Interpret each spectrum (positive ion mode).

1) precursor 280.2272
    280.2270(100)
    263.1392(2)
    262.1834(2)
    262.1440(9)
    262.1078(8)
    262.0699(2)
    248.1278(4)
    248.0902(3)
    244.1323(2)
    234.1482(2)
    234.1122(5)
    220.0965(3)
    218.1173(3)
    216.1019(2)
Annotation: Ion formula probably C17H30NO2+. This spectrum alone may not be enough to confirm it. Retention 3.8 min.

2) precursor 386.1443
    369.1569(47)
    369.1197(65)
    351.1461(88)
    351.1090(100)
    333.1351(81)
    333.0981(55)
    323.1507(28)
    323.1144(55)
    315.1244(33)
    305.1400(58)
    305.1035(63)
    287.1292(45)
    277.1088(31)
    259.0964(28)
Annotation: Likely formula C17H20O9 ([M+NH4]+, ion C17H24NO9+). Retention 3.9 min.

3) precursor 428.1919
    411.1219(67)
    410.1431(34)
    393.1556(75) C20H25O8+ (loss of H2O + NH3)
    393.1178(100)
    375.1443(91) C20H23O7+ (loss of 2 H2O + NH3)
    375.1065(52)
    365.1215(72)
    357.1335(45) C20H21O6+ (loss of H9NO3)
    347.1497(56) C19H23O6+ (loss of CH7NO3)
    347.1124(74) C18H19O7+ (loss of C2H11NO2)
    329.1387(56) C19H21O5+ (loss of CH9NO4)
    329.1016(45) C18H17O6+ (loss of C2H13NO3)
    319.1180(35) C17H19O6+
    301.1071(45) C17H17O5+
Annotation: Likely formula C20H26O9 ([M+NH4]+, ion C20H30NO9+). Retention 3.9 min.

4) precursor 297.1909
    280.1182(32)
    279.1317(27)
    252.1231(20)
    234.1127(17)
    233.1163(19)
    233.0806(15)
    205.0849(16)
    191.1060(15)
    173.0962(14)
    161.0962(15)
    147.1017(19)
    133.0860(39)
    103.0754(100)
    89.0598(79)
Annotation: Low-mass fragments fit 147.1017 C7H15O3+, 133.0860 C6H13O3+, 103.0754 C5H11O2+, 89.0598 C4H9O2+. Often a marker: 133.0860 (polyethylene glycol unit), 89.0598 (polyethylene glycol unit); isomers are possible. Ranked ion formulas (unconfirmed): C13H29O7+, score 0.12. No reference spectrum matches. Retention 3.7 min.

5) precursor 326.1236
    326.1241(52) precursor
    309.1371(48)
    308.1505(37)
    308.1138(72) C15H18NO6+ (loss of H2O)
    291.1237(35)
    290.1037(29)
    280.1184(40) C14H18NO5+ (loss of CH2O2)
    266.1025(100) C13H16NO5+ (loss of C2H4O2)
    262.1086(29)
    248.0917(70) C13H14NO4+ (loss of C2H6O3)
    206.0810(30) C11H12NO3+
    115.0755(74) C6H11O2+
    101.0598(38) C5H9O2+
    89.0598(65) C4H9O2+
Annotation: Tentatively O=C(O)CCCC(NC(Cc1ccc(O)cc1)C(=O)O)C(=O)O or a related isomer (C15H19NO7, [M+H]+). Retention 3.9 min.
Structure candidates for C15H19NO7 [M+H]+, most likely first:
  O=C(O)CCCC(NC(Cc1ccc(O)cc1)C(=O)O)C(=O)O (0.27)
  CC(=O)OC(C)C(NC(Cc1ccc(O)cc1)C(=O)O)C(=O)O (0.18)
  none of these (0.55)

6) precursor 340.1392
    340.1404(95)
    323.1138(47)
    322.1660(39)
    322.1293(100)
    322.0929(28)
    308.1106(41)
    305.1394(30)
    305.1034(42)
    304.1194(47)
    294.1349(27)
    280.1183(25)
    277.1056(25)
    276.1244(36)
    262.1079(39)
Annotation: Ion formula C16H22NO7+; adduct and structure open. Retention 3.6 min.

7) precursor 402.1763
    385.2068(18)
    367.1396(34) C18H23O8+ (loss of H2O + NH3)
    367.1018(31)
    349.1284(36) C18H21O7+ (loss of 2 H2O + NH3)
    349.0912(16)
    339.1076(18) C16H19O8+ (loss of C2H9NO)
    321.1333(29) C17H21O6+ (loss of CH7NO3)
    321.0967(21) C16H17O7+ (loss of C2H11NO2)
    303.1227(25) C17H19O5+ (loss of CH9NO4)
    133.0860(49) C6H13O3+
    131.0703(14) C6H11O3+
    103.0390(100) C4H7O3+
    89.0598(64) C4H9O2+
    87.0442(29) C4H7O2+
Annotation: Ion formula probably C18H28NO9+. Retention 3.7 min.

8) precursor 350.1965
    350.1964(100) precursor
    333.1438(3)
    332.1859(23) C19H26NO4+ (loss of H2O)
    332.1511(5)
    332.1151(4)
    318.1410(2)
    314.1402(2)
    314.1024(2)
    304.1570(2)
    304.1192(3)
    286.1094(2)
    269.1013(3)
    244.0959(2)
    150.1276(3) C10H16N+
Annotation: Ion formula probably C19H28NO5+. A better scan would help confirm this. Retention 3.7 min.

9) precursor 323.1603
    323.1602(100) precursor
    306.1349(7)
    305.1489(41) C16H21N2O4+ (loss of H2O)
    305.1094(19)
    291.1341(16) C15H19N2O4+ (loss of CH4O)
    291.0974(7)
    287.1328(7)
    277.1122(11)
    273.1234(39) C15H17N2O3+ (loss of CH6O2)
    263.1381(7)
    259.0956(11)
    245.1280(9) C14H17N2O2+ (loss of C2H6O3)
    231.0994(8)
    124.0758(7) C7H10NO+
Annotation: Ion formula probably C16H23N2O5+. Retention 3.7 min.

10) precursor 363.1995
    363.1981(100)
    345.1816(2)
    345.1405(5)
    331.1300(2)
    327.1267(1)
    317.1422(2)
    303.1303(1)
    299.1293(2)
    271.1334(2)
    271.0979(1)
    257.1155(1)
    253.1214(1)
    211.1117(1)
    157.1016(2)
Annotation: Ion formula C15H32NaO8+; adduct and structure open. This ion alone may not settle the call. Retention 4.0 min.

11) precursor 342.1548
    325.1296(75)
    324.1453(40)
    324.1082(40)
    307.1180(85) C16H19O6+ (loss of H2O + NH3)
    306.1345(31) C16H20NO5+ (loss of 2 H2O)
    289.1073(43) C16H17O5+ (loss of 2 H2O + NH3)
    279.1232(31) C15H19O5+ (loss of CH5NO2)
    278.1052(24)
    274.2013(72)
    274.1074(37) C15H16NO4+ (loss of CH8O3)
    261.1123(43) C15H17O4+ (loss of CH7NO3)
    256.1908(100)
    214.1439(31) C11H20NO3+
    87.0442(85) C4H7O2+
Annotation: Ion formula C16H24NO7+; adduct and structure open. Retention 3.8 min.

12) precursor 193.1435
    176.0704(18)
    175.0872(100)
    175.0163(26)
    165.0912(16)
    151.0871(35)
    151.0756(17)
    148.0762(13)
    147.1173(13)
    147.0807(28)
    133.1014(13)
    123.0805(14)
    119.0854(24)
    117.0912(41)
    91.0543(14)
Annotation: Low-mass fragments fit 117.0912 C6H13O2+. Formula: undetermined. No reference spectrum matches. Retention 3.5 min.

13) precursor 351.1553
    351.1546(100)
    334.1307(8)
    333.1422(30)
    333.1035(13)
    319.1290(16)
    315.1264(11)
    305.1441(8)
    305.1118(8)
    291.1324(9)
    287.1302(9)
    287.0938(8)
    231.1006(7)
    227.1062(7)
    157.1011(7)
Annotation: Ion formula probably C17H23N2O6+. A better scan would help confirm this. Retention 3.5 min.

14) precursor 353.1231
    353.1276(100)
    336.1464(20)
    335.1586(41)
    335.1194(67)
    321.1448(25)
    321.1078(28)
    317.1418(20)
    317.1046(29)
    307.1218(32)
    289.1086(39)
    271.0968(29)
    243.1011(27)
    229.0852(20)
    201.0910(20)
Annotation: Formula: undetermined. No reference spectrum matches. Retention 3.5 min.

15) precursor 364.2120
    364.2141(100) precursor
    347.1627(1)
    346.2075(2)
    346.1689(2)
    346.1336(4)
    332.1863(21) C19H26NO4+ (loss of CH4O)
    329.1216(2)
    328.1234(1)
    318.1385(2)
    314.1761(1) C19H24NO3+ (loss of CH6O2)
    311.1141(2)
    283.1196(2)
    265.1092(1)
    124.1120(3) C8H14N+
Annotation: Likely formula C20H29NO5 ([M+H]+, ion C20H30NO5+). Retention 3.5 min.

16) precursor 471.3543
    471.3544(100) precursor
    453.3434(8) C24H45N4O4+ (loss of H2O)
    358.2698(9) C18H36N3O4+ (*NCCCCCC(=O)NCCCCCC(=O)NCCCCCC(=O)O)
    341.2434(5) C18H33N2O4+ (*CCCCCC(=O)NCCCCCC(=O)NCCCCCC(=O)O)
    340.2599(3) C18H34N3O3+ (*C(=O)CCCCCNC(=O)CCCCCNC(=O)CCCCCN)
    322.2502(4) C20H34O3+•
    245.1861(8) C12H25N2O3+ (*NCCCCCC(=O)NCCCCCC(=O)O)
    228.1599(12) C12H22NO3+ (*CCCCCC(=O)NCCCCCC(=O)O)
    227.1754(8) C12H23N2O2+ (*C(=O)CCCCCNC(=O)CCCCCN)
    210.1491(7) C12H20NO2+
    209.1653(9) C12H21N2O+
    114.0915(15) C6H12NO+ (*C(=O)CCCCCN)
    100.1121(9) C6H14N+
    96.0808(4) C6H10N+
Annotation: Likely NCCCCCC(=O)NCCCCCC(=O)NCCCCCC(=O)NCCCCCC(=O)O (C24H46N4O5, [M+H]+). Likely class: Fatty Acyls. Retention 4.0 min.
Structure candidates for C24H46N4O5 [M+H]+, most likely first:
  NCCCCCC(=O)NCCCCCC(=O)NCCCCCC(=O)NCCCCCC(=O)O (0.75)
  none of these (0.25)

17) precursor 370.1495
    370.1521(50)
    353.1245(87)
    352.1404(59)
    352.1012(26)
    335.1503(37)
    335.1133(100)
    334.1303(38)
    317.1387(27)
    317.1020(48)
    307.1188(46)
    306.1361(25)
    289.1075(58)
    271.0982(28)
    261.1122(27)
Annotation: Neutral losses: H2O + NH3 to 335.1133. Formula: undetermined. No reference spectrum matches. Retention 3.6 min.

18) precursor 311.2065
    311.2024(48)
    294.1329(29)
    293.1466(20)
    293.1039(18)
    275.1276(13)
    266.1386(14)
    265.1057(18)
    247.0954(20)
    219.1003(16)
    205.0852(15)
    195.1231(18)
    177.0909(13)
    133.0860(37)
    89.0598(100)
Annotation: Likely formula C14H30O7 ([M+H]+, ion C14H31O7+). Retention 4.0 min.

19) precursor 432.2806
    415.2536(15) C18H39O10+ (loss of NH3)
    221.1383(3)
    177.1120(19) C8H17O4+ (*CCOCCOCCOCCO)
    133.0858(70) C6H13O3+ (*CCOCCOCCO)
    131.0702(2)
    89.0597(100) C4H9O2+ (*CCOCCO)
    87.0441(6) C4H7O2+
Annotation: Likely Nonaethylene glycol, OCCOCCOCCOCCOCCOCCOCCOCCOCCO (C18H38O10, [M+NH4]+). Likely class: Organooxygen compounds. Retention 3.8 min.
Structure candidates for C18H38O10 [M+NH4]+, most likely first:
  Nonaethylene glycol, OCCOCCOCCOCCOCCOCCOCCOCCOCCO (0.88)
  none of these (0.12)

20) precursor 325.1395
    325.1381(100) precursor
    310.1523(23)
    308.1129(31) C15H18NO6+ (loss of NH3)
    307.1655(22)
    307.1265(78)
    293.1132(36) C14H17N2O5+ (loss of CH4O)
    289.1095(25)
    279.1303(27)
    266.1626(26)
    261.1136(30)
    251.1400(36) C13H19N2O3+ (loss of C2H2O3)
    215.1063(26) C14H15O2+
    138.0913(25) C8H12NO+
    124.0757(32) C7H10NO+
Annotation: Ion formula probably C15H21N2O6+. Retention 3.6 min.

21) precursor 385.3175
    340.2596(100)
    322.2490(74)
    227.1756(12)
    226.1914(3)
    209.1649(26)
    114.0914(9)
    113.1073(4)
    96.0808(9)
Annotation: Neutral losses: C2H7N to 340.2596. Ranked ion formulas (unconfirmed): C20H41N4O3+, score 0.77. If right, neutral C20H40N4O3, [M+H]+. If C20H41N4O3+: fragments: 340.2596 C18H34N3O3+, 322.2490 C18H32N3O2+, 227.1756 C12H23N2O2+, 209.1649 C12H21N2O+, 114.0914 C6H12NO+, 96.0808 C6H10N+. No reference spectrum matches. Retention 3.8 min.

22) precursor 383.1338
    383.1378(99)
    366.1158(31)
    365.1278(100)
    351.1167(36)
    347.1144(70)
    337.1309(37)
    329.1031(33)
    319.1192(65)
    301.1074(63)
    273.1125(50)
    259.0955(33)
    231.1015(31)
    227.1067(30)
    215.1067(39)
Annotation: Neutral losses: 3 H2O to 329.1031. Formula: undetermined. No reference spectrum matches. Retention 3.5 min.

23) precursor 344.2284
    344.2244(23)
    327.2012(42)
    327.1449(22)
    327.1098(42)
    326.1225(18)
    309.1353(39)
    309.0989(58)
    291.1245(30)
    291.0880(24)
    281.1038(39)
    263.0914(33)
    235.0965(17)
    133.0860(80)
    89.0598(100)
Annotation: Likely heptaethylene glycol, OCCOCCOCCOCCOCCOCCOCCO or a close isomer (C14H30O8, [M+NH4]+). Retention 3.4 min.

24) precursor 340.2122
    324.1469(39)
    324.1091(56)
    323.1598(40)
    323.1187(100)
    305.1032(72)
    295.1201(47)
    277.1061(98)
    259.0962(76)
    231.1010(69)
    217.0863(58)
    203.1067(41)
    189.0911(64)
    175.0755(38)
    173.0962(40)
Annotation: Likely formula C18H26O5 ([M+NH4]+, ion C18H30NO5+). Much of the strong signal is not assigned to this ion. Retention 3.5 min.

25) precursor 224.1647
    224.1646(100) precursor
    206.1174(8)
    206.0817(3)
    192.1018(3)
    178.1222(2) C11H16NO+ (loss of C2H6O)
    178.0860(1)
    164.1435(6) C11H18N+ (loss of C2H4O2)
    164.1071(2) C10H14NO+ (loss of C3H8O)
    131.0703(3)
    123.1169(12) C9H15+
    117.0547(4)
    116.0705(1) C5H10NO2+
    95.0856(1) C7H11+
    81.0701(6) C6H9+
Annotation: Ion formula probably C13H22NO2+. Retention 3.5 min.

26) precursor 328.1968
    311.1715(15)
    311.1157(4)
    310.1258(3)
    293.1021(4)
    275.1277(2)
    265.1070(3)
    177.1122(6) C8H17O4+
    161.0811(7) C7H13O4+
    133.0859(16) C6H13O3+
    117.0546(100) C5H9O3+
    103.0754(4)
    103.0390(3)
    89.0598(26) C4H9O2+
    87.0441(5) C4H7O2+
Annotation: Tentatively COC(=O)COCCOCCOCCOCCOCCO or a related isomer (C13H26O8, [M+NH4]+). Retention 3.8 min.
Structure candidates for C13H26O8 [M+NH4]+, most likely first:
  COC(=O)COCCOCCOCCOCCOCCO (0.24)
  none of these (0.76)

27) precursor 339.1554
    339.1552(100) precursor
    322.1301(23)
    321.1425(37)
    321.1018(20)
    307.1288(28) C15H19N2O5+ (loss of CH4O)
    303.1262(15)
    293.1019(15) C15H17O6+ (loss of CH6N2)
    279.1339(13) C14H19N2O4+ (loss of C2H4O2)
    275.1299(13)
    275.0928(14)
    257.1175(13)
    229.1213(12)
    215.1061(12) C14H15O2+
    201.0906(11) C13H13O2+
Annotation: Ion formula C16H23N2O6+; adduct and structure open. A better scan would help confirm this. Retention 3.5 min.
Structure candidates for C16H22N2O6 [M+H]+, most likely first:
  Pyriferine b, C=C1CCC(OC)C(=O)C1=C(O)C1(C)NC(=O)CCC(N)C(=O)O1 (0.11)
  none of these (0.89)

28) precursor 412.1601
    412.1542(32)
    395.1308(66)
    394.1525(38)
    377.1617(33)
    377.1233(100) C19H21O8+ (loss of H2O + NH3)
    376.1430(21)
    359.1495(46)
    359.1122(51) C19H19O7+ (loss of 2 H2O + NH3)
    349.1289(41) C18H21O7+ (loss of CH5NO2)
    331.1551(25)
    331.1174(51) C18H19O6+ (loss of CH7NO3)
    313.1073(33) C18H17O5+ (loss of CH9NO4)
    303.1228(22) C17H19O5+
    285.1125(23) C17H17O4+
Annotation: Likely formula C19H22O9 ([M+NH4]+, ion C19H26NO9+). Retention 3.8 min.

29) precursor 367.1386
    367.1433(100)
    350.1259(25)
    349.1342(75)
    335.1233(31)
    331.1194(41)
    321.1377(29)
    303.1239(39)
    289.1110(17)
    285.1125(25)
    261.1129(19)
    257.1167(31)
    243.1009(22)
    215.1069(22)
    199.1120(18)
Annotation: Formula: undetermined. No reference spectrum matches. Retention 3.8 min.

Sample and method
Source given for the study: environmental samples
MS platform: Q Exactive
Extract: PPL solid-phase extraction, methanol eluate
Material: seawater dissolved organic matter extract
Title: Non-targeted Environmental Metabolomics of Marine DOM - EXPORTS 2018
